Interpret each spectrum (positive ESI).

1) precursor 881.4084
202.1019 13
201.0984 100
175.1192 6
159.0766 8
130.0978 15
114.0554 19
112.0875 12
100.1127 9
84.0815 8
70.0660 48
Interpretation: Low-mass fragments fit 159.0766 C6H11N2O3+, 130.0978 C5H12N3O+, 114.0554 C5H8NO2+, 112.0875 C5H10N3+, 100.1127 C6H14N+, 84.0815 C5H10N+, 70.0660 C4H8N+. Often a marker: 70.0660 (proline immonium); isomers are possible. Retention 12.1 min.

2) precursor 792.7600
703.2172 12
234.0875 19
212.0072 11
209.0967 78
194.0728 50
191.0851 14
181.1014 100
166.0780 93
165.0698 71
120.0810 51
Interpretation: Low-mass fragments fit 120.0810 C8H10N+. Often a marker: 120.0810 (phenylalanine immonium); isomers are possible. Retention 12.2 min.

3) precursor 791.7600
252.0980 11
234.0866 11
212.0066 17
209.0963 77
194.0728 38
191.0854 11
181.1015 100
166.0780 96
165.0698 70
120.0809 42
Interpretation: Low-mass fragments fit 120.0809 C8H10N+. Often a marker: 120.0809 (phenylalanine immonium); isomers are possible. Retention 12.2 min.

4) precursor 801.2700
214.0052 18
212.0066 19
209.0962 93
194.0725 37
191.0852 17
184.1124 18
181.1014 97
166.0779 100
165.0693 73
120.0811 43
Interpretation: Low-mass fragments fit 120.0811 C8H10N+. Often a marker: 120.0811 (phenylalanine immonium); isomers are possible. Retention 12.2 min.

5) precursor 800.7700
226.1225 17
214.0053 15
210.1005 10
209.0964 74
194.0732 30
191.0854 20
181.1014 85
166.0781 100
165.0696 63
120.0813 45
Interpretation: Low-mass fragments fit 120.0813 C8H10N+. Often a marker: 120.0813 (phenylalanine immonium); isomers are possible. Retention 12.2 min.

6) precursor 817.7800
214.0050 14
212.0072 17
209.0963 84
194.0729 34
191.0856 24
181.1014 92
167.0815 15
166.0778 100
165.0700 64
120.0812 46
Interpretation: Low-mass fragments fit 120.0812 C8H10N+. Often a marker: 120.0812 (phenylalanine immonium); isomers are possible. Retention 12.3 min.

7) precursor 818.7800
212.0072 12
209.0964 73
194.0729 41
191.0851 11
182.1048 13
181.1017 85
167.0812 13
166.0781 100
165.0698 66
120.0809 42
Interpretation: Low-mass fragments fit 120.0809 C8H10N+. Often a marker: 120.0809 (phenylalanine immonium); isomers are possible. Retention 12.3 min.

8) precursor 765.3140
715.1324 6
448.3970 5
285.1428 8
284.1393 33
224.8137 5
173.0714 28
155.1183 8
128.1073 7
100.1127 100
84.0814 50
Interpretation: Low-mass fragments fit 155.1183 C8H15N2O+, 128.1073 C7H14NO+, 100.1127 C6H14N+, 84.0814 C5H10N+. Often a marker: 84.0814 (lysine or pipecolate immonium); isomers are possible. Retention 12.5 min.

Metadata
Organism: Theonella swinhoei
Instrument: Q Exactive
Preparation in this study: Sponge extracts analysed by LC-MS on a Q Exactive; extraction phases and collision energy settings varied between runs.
Study: Theonella swinhoei (white chemotype)
